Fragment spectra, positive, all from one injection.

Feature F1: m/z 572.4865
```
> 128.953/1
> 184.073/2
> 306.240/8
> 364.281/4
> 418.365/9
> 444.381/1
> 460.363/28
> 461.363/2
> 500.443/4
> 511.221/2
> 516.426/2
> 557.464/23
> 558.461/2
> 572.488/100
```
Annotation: Ion formula probably C33H66NO6+. This scan alone may not settle the call. tR 18.1 min.
Assigned peaks: 460.363: C25H50NO6+ loss of C8H16 | 516.426: C29H58NO6+ loss of C4H8 | 572.488: C33H66NO6+ precursor

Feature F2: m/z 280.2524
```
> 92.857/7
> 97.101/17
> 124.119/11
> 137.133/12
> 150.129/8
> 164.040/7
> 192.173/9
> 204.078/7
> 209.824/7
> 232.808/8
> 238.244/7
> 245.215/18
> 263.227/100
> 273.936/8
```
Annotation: Mass differences fit NH3 to 263.227, H2O + NH3 to 245.215. No formula scored well. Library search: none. tR 18.6 min.

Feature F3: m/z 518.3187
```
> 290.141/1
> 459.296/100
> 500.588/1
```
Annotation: The ion is C24H50NNaO7P+. This scan alone may not settle the call. Some main peaks are unassigned, so the spectrum may be mixed. tR 18.7 min.

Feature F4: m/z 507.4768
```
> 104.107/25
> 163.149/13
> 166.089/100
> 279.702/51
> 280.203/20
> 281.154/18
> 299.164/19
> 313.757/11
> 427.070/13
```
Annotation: By mass alone: 163.149 C12H19+, 104.107 C5H14NO+. Often a marker: 104.107 (choline); isomers are possible. No formula scored well. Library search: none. tR 18.7 min.

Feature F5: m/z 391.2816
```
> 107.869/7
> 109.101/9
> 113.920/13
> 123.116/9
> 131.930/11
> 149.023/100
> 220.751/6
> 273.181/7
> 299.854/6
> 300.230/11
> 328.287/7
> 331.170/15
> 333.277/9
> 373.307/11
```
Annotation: Ion C24H39O4+, likely [M+H]+ of C24H38O4; structure open. Likely class: Benzene and substituted derivatives. tR 19.1 min.
Assigned peaks: 109.101: C8H13+ | 123.116: C9H15+ | 149.023: C8H5O3+ | 333.277: C22H37O2+ loss of C2H2O2

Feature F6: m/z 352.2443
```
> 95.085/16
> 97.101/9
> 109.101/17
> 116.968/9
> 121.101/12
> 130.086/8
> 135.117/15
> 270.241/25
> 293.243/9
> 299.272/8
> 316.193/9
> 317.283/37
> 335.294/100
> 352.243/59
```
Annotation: By mass alone: 135.117 C10H15+, 121.101 C9H13+, 109.101 C8H13+, 97.101 C7H13+, 95.085 C7H11+. No formula scored well. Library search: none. tR 19.3 min.

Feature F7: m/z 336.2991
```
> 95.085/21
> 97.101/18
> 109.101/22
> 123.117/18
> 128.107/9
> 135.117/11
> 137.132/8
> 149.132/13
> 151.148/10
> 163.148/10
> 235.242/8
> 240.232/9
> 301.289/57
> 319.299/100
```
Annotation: Ion C20H38N3O+, likely [M+H]+ of C20H37N3O; structure open. This scan alone may not settle the call. tR 19.3 min.
Assigned peaks: 95.085: C7H11+ | 97.101: C7H13+ | 109.101: C8H13+ | 123.117: C9H15+ | 128.107: C7H14NO+ | 135.117: C10H15+ | 137.132: C10H17+ loss of C10H21N3O | 149.132: C11H17+ loss of C9H21N3O | 151.148: C11H19+ loss of C9H19N3O | 163.148: C12H19+ loss of C8H19N3O | 235.242: C17H31+ loss of C3H7N3O | 240.232: C15H30NO+ loss of C5H8N2 | 319.299: C20H37N3+•

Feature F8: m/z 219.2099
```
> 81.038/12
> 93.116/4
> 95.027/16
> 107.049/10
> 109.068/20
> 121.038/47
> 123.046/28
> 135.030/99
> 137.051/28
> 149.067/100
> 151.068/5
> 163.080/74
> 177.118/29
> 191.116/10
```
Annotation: The ion is C16H27+. This scan alone may not settle the call. Some main peaks are unassigned, so the spectrum may be mixed. tR 19.6 min.

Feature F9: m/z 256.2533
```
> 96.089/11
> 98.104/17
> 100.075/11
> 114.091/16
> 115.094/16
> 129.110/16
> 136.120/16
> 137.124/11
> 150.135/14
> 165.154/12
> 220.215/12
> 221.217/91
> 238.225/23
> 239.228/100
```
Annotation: Mass differences fit NH3 to 239.228, H2O + NH3 to 221.217. No formula scored well. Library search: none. tR 19.6 min.

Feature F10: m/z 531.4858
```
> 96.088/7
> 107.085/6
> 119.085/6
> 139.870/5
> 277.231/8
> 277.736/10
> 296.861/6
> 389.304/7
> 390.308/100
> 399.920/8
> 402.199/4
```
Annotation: Ion formula probably C34H63N2O2+. This scan alone may not settle the call. tR 19.8 min.

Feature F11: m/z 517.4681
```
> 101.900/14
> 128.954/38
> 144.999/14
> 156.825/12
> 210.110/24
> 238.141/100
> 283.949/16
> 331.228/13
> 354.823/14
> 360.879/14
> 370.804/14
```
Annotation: Ion formula probably C31H62N2NaO2+. This ion alone may not settle the call. tR 20.2 min.

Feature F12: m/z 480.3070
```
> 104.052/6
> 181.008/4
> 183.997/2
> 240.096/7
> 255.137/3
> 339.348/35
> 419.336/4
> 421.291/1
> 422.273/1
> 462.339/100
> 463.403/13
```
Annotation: Ion formula probably C23H47NO7P+. This scan alone may not settle the call. Some main peaks are unassigned, so the spectrum may be mixed. tR 20.4 min.

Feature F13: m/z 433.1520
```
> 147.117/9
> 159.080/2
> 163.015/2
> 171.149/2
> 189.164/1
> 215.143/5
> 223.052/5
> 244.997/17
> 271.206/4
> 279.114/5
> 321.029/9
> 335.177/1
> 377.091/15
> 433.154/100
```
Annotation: Mass differences fit C4H8 to 377.091. By mass alone: 171.149 C9H19N2O+, 147.117 C11H15+. Ranked ion formulas (unconfirmed): C24H27NaO4P+ (93% of fragment height). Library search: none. tR 20.5 min.

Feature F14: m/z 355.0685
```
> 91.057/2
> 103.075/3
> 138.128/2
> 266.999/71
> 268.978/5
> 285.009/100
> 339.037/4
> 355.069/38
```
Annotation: Likely siloxane background ion. tR 20.6 min.

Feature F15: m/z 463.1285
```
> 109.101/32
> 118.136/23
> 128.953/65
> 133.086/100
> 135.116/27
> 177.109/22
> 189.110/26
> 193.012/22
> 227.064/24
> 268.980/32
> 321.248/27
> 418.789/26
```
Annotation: By mass alone: 133.086 C6H13O3+, 109.101 C8H13+. Often a marker: 133.086 (polyethylene glycol unit); isomers are possible. No formula scored well. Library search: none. tR 20.6 min.

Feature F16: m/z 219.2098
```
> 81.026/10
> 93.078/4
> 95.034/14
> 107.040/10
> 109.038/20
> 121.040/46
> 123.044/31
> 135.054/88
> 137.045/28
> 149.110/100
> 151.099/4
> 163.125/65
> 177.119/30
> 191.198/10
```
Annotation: The ion is C16H27+. This scan alone may not settle the call. Some main peaks are unassigned, so the spectrum may be mixed. tR 20.7 min.

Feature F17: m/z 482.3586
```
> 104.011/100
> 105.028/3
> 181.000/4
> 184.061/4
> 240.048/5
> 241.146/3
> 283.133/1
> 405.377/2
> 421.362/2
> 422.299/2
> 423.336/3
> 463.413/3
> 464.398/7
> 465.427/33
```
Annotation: The ion is C24H53NO6P+. This scan alone may not settle the call. tR 20.9 min.

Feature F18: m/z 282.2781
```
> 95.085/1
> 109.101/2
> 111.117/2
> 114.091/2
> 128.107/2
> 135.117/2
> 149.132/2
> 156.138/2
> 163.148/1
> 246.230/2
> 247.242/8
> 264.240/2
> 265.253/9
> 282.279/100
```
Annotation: A weak lead: FA 18:1 amide, C18H35NO, [M+H]+. tR 21.0 min.
Assigned peaks: 95.085: C7H11+ loss of C11H25NO | 109.101: C8H13+ loss of C10H23NO | 111.117: C8H15+ loss of C10H21NO | 114.091: C6H12NO+ loss of C12H24 | 128.107: C7H14NO+ loss of C11H22 | 135.117: C10H15+ loss of C8H21NO | 149.132: C11H17+ loss of C7H19NO | 156.138: C9H18NO+ loss of C9H18 | 247.242: C18H31+ loss of H2O + NH3 | 265.253: C18H33O+ loss of NH3 | 282.279: C18H36NO+ precursor

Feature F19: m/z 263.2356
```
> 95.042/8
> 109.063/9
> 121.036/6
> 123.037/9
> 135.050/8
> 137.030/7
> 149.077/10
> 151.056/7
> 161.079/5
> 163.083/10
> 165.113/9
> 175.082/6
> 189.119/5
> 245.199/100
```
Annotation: The ion is C18H31O+. This scan alone may not settle the call. Some main peaks are unassigned, so the spectrum may be mixed. tR 21.1 min.

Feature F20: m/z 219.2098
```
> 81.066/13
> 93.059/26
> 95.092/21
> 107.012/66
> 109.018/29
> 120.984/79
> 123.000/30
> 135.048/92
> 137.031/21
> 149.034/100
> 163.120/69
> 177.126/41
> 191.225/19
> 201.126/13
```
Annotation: The ion is C16H27+. This scan alone may not settle the call. Some main peaks are unassigned, so the spectrum may be mixed. tR 21.7 min.

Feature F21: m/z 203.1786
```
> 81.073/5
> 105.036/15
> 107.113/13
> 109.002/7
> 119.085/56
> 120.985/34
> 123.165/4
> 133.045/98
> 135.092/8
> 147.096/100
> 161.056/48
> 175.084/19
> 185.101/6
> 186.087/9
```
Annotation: The ion is C15H23+. This scan alone may not settle the call. Some main peaks are unassigned, so the spectrum may be mixed. tR 21.7 min.

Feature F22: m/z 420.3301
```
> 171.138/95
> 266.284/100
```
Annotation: Ion formula probably C22H46NO6+. tR 21.8 min.
Assigned peaks: 171.138: C10H19O2+ | 266.284: C18H36N+ loss of C4H10O6

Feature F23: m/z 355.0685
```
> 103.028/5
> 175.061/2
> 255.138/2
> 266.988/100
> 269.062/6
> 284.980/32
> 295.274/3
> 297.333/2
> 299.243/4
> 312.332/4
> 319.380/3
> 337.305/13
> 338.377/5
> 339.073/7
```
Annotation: Likely siloxane background ion. This scan alone may not settle the call. tR 21.8 min.

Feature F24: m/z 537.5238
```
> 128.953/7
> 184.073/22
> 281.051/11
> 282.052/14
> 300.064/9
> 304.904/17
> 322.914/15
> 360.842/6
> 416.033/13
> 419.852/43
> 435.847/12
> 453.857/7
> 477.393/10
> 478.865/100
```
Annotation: Ion formula probably C34H67N2O2+. The selected precursor is its M+2 isotope peak. tR 22.4 min.

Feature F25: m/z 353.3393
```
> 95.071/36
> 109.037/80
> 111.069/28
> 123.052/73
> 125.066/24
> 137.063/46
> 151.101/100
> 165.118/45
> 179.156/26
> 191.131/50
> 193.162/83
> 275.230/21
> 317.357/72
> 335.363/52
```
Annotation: The ion is C23H45O2+. This scan alone may not settle the call. Some main peaks are unassigned, so the spectrum may be mixed. tR 23.8 min.

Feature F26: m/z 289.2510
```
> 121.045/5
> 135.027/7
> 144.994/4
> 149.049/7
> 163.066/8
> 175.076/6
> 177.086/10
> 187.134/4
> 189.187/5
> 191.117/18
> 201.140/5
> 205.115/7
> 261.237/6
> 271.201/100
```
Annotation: The ion is C20H33O+. This scan alone may not settle the call. Some main peaks are unassigned, so the spectrum may be mixed. tR 23.9 min.

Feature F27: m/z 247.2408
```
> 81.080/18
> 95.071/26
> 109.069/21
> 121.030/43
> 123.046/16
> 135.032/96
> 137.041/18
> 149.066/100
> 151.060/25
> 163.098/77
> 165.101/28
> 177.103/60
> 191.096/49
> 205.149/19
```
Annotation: The ion is C18H31+. This scan alone may not settle the call. Some main peaks are unassigned, so the spectrum may be mixed. tR 24.3 min.

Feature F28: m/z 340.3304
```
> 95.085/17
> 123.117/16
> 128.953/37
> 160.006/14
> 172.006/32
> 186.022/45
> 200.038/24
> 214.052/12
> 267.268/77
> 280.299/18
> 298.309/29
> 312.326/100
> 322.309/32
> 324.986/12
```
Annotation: By mass alone: 123.117 C9H15+, 95.085 C7H11+. No formula scored well. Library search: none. tR 24.4 min.

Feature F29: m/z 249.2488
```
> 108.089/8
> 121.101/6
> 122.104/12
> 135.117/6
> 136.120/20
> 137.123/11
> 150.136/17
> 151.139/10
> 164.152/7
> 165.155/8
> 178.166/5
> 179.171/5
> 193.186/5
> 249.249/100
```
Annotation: Mass differences fit C4H8 to 193.186. No formula scored well. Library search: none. tR 24.7 min.

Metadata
Source: Homo sapiens
MS platform: LTQ Orbitrap Velos
Preparation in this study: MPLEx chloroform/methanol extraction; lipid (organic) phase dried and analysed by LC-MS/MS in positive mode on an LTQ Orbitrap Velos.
This injection: time: 12 hours; method: lipidomics, positive mode; material: Calu-3 2B4 cells; treatment: MERS-CoV delta16 mutant infection
Study: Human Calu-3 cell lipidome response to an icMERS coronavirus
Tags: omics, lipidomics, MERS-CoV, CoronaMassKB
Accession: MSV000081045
